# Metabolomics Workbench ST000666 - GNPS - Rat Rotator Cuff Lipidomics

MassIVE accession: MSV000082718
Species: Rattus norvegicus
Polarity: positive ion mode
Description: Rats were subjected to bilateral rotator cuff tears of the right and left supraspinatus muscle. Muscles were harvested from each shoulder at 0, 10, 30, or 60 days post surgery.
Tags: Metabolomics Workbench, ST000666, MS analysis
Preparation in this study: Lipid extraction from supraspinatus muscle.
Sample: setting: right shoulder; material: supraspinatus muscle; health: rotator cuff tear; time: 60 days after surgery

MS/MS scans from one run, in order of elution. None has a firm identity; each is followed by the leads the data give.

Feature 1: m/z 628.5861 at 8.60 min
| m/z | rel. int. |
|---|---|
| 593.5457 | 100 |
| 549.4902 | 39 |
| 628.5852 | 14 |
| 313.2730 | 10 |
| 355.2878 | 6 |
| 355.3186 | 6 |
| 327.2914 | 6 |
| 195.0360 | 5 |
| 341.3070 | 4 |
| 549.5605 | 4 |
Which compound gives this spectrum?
The ion is C38H78NO5+.

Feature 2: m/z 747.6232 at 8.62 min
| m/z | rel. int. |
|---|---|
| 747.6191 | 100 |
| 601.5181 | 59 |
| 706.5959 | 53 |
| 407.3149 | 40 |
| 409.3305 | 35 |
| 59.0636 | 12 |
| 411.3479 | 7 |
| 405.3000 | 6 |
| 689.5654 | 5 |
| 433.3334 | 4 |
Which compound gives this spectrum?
Formula candidates: C45H83N2O6+ (score 0.14, explains 88%). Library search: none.

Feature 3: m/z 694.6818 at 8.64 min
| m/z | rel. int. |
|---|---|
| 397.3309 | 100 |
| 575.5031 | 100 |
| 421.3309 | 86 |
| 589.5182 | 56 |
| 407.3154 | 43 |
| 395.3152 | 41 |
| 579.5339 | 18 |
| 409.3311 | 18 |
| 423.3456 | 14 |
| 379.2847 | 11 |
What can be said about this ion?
Likely inorganic or metal-containing ion. A better scan would help confirm this. Estimated probability 0.76.

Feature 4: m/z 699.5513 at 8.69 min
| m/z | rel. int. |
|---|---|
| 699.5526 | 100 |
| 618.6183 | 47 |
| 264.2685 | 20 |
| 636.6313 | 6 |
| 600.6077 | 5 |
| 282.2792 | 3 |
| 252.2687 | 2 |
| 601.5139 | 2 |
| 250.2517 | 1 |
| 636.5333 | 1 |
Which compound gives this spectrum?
The ion is C42H76NaO6+. Another ion of the same compound would help confirm this.

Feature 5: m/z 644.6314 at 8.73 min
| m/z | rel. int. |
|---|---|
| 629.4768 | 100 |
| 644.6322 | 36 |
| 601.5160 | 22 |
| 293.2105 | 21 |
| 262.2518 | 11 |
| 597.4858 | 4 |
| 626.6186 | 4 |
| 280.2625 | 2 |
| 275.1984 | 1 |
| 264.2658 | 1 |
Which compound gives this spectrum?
Tentative composition C43H82NO2+. Another ion of the same compound would help confirm this. Some main peaks are unassigned, so the spectrum may be mixed.

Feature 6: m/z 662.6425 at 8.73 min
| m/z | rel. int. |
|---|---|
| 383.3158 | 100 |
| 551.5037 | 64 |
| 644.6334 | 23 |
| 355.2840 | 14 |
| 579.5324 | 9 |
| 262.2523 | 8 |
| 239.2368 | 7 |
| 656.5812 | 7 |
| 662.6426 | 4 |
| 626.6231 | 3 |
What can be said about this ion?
The ion is C43H84NO3+.

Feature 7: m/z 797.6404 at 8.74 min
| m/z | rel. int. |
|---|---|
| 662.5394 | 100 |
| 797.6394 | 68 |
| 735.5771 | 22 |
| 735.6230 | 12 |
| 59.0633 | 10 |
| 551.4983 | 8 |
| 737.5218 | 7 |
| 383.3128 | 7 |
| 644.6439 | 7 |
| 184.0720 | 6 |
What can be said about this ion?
Tentative composition C49H85N2O6+. Another ion of the same compound would help confirm this. Estimated probability 0.52.
Assigned peaks: 735.5771: C47H77NO5+•; 797.6394: C49H85N2O6+ precursor

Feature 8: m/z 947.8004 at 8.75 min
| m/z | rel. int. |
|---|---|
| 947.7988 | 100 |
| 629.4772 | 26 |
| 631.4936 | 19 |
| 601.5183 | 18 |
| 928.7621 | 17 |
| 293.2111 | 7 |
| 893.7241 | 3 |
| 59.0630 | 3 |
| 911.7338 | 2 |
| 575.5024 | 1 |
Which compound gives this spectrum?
Tentative composition C57H107N2O8+. Another ion of the same compound would help confirm this. Estimated probability 0.72.
Assigned peaks: 293.2111: C18H29O3+; 629.4772: C34H65N2O8+; 947.7988: C57H107N2O8+ precursor

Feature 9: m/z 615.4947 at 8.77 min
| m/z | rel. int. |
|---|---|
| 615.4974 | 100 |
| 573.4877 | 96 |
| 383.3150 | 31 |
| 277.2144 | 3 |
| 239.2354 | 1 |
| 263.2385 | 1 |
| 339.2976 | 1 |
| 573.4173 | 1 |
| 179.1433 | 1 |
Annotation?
Neutral losses: C2H2O to 573.4877. Formula candidates: C37H68NaO5+ (score 0.10, explains 86%). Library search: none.

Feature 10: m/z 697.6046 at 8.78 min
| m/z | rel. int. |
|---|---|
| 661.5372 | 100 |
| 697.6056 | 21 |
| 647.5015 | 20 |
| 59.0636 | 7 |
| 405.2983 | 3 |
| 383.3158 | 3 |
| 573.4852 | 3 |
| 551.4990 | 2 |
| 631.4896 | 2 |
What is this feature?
Tentative composition C41H81N2O6+. Another ion of the same compound would help confirm this. Some main peaks are unassigned, so the spectrum may be mixed.

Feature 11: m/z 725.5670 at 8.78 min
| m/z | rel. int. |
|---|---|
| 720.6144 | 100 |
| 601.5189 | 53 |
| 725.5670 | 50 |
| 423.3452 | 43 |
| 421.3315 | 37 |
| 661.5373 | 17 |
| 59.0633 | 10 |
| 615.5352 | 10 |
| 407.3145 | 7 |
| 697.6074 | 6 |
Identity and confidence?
Tentative composition C44H78NaO6+. Class: Glycerolipids. Another ion of the same compound would help confirm this. Estimated probability 0.86.

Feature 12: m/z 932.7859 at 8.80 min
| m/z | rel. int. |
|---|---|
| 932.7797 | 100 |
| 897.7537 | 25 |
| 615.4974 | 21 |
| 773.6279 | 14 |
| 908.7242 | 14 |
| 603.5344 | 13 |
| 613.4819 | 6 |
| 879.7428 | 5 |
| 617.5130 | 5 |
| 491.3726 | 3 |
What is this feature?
Neutral losses: H2O + NH3 to 897.7537. No confident formula. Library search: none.

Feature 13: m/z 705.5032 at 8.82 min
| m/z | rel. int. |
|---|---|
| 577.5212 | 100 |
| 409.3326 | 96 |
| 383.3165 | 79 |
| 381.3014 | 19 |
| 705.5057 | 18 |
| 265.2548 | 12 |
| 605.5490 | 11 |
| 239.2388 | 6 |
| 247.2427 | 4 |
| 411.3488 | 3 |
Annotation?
Formula candidates: C40H69N2O8+ (score 0.25, explains 78%). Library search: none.

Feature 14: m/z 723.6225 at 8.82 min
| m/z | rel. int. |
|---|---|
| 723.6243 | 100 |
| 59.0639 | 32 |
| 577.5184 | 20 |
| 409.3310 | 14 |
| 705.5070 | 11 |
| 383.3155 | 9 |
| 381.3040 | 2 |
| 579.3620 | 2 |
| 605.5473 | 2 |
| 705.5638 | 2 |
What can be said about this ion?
Tentative composition C43H83N2O6+. Another ion of the same compound would help confirm this. Estimated probability 0.65.
Assigned peaks: 383.3155: C23H43O4+; 409.3310: C25H45O4+; 723.6243: C43H83N2O6+ precursor

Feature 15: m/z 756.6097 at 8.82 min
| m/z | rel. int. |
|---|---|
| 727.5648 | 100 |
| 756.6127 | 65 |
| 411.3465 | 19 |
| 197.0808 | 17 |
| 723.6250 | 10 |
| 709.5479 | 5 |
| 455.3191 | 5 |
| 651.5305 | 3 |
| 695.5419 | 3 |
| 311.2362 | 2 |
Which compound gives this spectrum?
Tentative composition C47H82NO6+. A better scan would help confirm this. Some main peaks are unassigned, so the spectrum may be mixed.
